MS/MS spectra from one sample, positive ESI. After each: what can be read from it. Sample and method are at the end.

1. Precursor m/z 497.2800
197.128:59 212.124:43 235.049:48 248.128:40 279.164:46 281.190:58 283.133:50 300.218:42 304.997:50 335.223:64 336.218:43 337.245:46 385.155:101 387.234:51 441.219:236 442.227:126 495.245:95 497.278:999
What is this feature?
Best ion formula, uncertain: C28H43NaO4P+. Another ion of the same compound would help confirm this. It comes off at 8.7 min.

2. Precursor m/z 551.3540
139.074:161 149.063:101 165.057:106 183.069:116 184.891:183 185.082:399[C9H13O4+] 221.050:102 239.053:185 240.084:102 379.209:122[C19H32NaO6+] 439.231:204[C21H36NaO8+] 481.261:140 489.315:103[C27H46NaO6+ (C2H6O2 lost)] 490.315:97 491.328:117 492.336:103 549.336:317 551.353:999[C29H52NaO8+ (precursor)]
Annotation?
Ion C29H52NaO8+, likely [M+Na]+ of C29H52O8; structure open. This scan alone may not settle the call. It comes off at 9.2 min.

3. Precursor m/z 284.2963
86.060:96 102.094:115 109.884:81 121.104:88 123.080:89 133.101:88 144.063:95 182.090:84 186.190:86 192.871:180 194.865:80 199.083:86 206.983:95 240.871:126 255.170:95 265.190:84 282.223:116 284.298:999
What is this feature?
Best ion formula, uncertain: C18H38NO+. This scan alone may not settle the call. It comes off at 8.9 min.

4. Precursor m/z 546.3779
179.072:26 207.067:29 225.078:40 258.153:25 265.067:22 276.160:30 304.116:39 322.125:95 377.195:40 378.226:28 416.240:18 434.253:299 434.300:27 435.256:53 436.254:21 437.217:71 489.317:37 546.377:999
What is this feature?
Formula candidates: C32H52NO6+ (score 0.36, explains 76%). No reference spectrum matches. It comes off at 8.7 min.

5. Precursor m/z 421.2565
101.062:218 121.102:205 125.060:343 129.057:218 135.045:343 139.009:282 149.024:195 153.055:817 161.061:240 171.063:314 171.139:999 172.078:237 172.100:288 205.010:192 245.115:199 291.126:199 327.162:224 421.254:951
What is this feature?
Best ion formula, uncertain: C24H37O6+. Some main peaks are unassigned, so the spectrum may be mixed. It comes off at 8.4 min.

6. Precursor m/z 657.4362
107.049:55[C7H7O+] 149.060:84[C9H9O2+] 163.113:205[C11H15O+] 219.174:135[C15H23O+] 267.123:821[C14H19O5+] 268.126:173 323.185:999[C18H27O5+] 324.190:196 325.190:44 379.248:57[C22H35O5+] 415.174:373[C23H27O7+] 416.180:68 433.185:148[C23H29O8+] 471.237:184[C27H35O7+] 472.240:60 489.248:53[C27H37O8+] 527.302:204[C31H43O7+] 528.304:72
Which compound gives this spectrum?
Tentatively CC(C)(C)c1cc(CCC(=O)OCC(CO)(CO)COC(=O)CCc2cc(C(C)(C)C)c(O)c(C(C)(C)C)c2)cc(C(C)(C)C)c1O (C39H60O8, [M+H]+). It comes off at 8.3 min.
Possible structures for C39H60O8 [M+H]+ (probability): CC(C)(C)c1cc(CCC(=O)OCC(CO)(CO)COC(=O)CCc2cc(C(C)(C)C)c(O)c(C(C)(C)C)c2)cc(C(C)(C)C)c1O, p=0.65 | CC(C)(C)c1cc(CCC(=O)OCC(C)(COC(=O)CCc2cc(C(C)(C)C)c(O)c(C(C)(C)C)c2)C(O)O)cc(C(C)(C)C)c1O, p=0.07 | none of these, p=0.28

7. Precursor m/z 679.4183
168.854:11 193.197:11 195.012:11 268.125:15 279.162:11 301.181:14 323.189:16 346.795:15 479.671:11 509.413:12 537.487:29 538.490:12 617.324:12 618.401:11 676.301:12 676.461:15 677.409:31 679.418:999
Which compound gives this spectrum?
The ion is C39H60NaO8+. Another ion of the same compound would help confirm this. It comes off at 8.3 min.

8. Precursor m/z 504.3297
116.070:243[C5H10NO2+] 120.082:143[C8H10N+] 121.081:110 190.123:166 208.135:109[C12H18NO2+] 218.121:119 236.127:323 237.131:117 249.107:170 332.186:240[C17H27NNaO4+] 388.248:149[C21H35NNaO4+] 390.188:219[C19H29NNaO6+] 392.203:185[C19H31NNaO6+] 393.208:135 444.310:318 445.303:103 502.318:118 504.331:999[C27H47NNaO6+ (precursor)]
Best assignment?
Ion C27H47NNaO6+, likely [M+Na]+ of C27H47NO6; structure open. This scan alone may not settle the call. It comes off at 8.5 min.

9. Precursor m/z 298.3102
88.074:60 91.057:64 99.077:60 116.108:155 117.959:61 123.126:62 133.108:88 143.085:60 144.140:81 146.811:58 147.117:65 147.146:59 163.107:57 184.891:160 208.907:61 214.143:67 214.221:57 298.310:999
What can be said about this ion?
Best ion formula, uncertain: C19H40NO+. It comes off at 9.1 min.

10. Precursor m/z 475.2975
251.047:999 252.052:101 307.109:980[C16H20O4P+] 308.112:152 309.116:56 363.172:832[C20H28O4P+] 363.220:44 364.175:220 419.235:71[C24H36O4P+ (C4H8 lost)] 420.237:43
Best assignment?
Ion C28H44O4P+, likely [M+H]+ of C28H43O4P; structure open. It comes off at 8.7 min.
Possible structures for C28H43O4P [M+H]+ (probability): bis(2,4-ditert-butylphenyl) hydrogen phosphate, CC(C)(C)c1ccc(OP(=O)(O)Oc2ccc(C(C)(C)C)cc2C(C)(C)C)c(C(C)(C)C)c1, p=0.30 | bis(2,6-ditert-butylphenyl) hydrogen phosphate, CC(C)(C)c1cccc(C(C)(C)C)c1OP(=O)(O)Oc1c(C(C)(C)C)cccc1C(C)(C)C, p=0.07 | CC(C)(C)CC(C)(C)c1ccc(OP(=O)(O)Oc2ccc(C(C)(C)CC(C)(C)C)cc2)cc1, p=0.04 | bis(3,5-ditert-butylphenyl) hydrogen phosphate, CC(C)(C)c1cc(OP(=O)(O)Oc2cc(C(C)(C)C)cc(C(C)(C)C)c2)cc(C(C)(C)C)c1, p=0.03 | none of these, p=0.56

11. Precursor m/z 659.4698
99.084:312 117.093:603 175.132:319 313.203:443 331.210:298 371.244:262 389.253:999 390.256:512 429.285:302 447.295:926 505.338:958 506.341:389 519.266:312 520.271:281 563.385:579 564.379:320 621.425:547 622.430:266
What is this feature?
Best ion formula, uncertain: C36H68O8P+. Another ion of the same compound would help confirm this. It comes off at 8.8 min.

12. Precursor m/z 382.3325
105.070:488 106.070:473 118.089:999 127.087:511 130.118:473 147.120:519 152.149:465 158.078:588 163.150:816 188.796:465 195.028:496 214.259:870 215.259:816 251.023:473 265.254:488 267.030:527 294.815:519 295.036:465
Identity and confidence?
Best ion formula, uncertain: C23H44NO3+. This scan alone may not settle the call. It comes off at 8.5 min.

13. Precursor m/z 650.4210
172.097:139[C8H14NO3+] 183.065:142 184.891:131 260.114:122 284.149:562 285.156:199[C11H25O8+] 396.274:456 397.277:158 418.255:176[C22H37NNaO5+] 419.264:137 456.296:277 478.279:302[C24H41NNaO7+] 481.262:193 568.419:469 590.401:921[C32H57NNaO7+ (C2H4O2 lost)] 591.402:744 648.725:146 650.423:999[C34H61NNaO9+ (precursor)]
Which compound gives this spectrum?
Ion C34H61NNaO9+, likely [M+Na]+ of C34H61NO9; structure open. This scan alone may not settle the call. It comes off at 9.1 min.

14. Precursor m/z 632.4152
251.090:32 348.144:75[C16H23NNaO6+] 389.255:38 447.296:46 460.268:188[C24H39NNaO6+] 461.269:90 505.335:46[C33H45O4+] 506.343:34 520.292:146[C26H43NNaO8+] 521.292:49 570.388:31 572.392:290[C32H55NNaO6+ (C2H4O2 lost)] 573.398:99 574.398:31 575.352:33[C31H52NaO8+ (C3H7N lost)] 576.396:52[C33H54NO7+ (CH5NaO lost)] 630.401:81 632.415:999[C34H59NNaO8+ (precursor)]
Which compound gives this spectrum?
Best ion formula, uncertain: C34H59NNaO8+. It comes off at 8.7 min.

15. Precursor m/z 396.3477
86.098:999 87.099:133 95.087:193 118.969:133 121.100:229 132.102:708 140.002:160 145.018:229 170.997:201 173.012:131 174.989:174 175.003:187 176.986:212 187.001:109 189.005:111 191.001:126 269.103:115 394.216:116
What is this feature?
Probably FA 18:1 amide of leucine, C24H45NO3, as [M+H]+. It comes off at 8.7 min.

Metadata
Source given for the study: environmental samples
Mass spectrometer: maXis
Preparation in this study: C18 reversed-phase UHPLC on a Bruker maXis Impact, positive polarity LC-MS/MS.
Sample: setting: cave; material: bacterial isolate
Title: Cave Bacteria Metabolic Profiling
Accession: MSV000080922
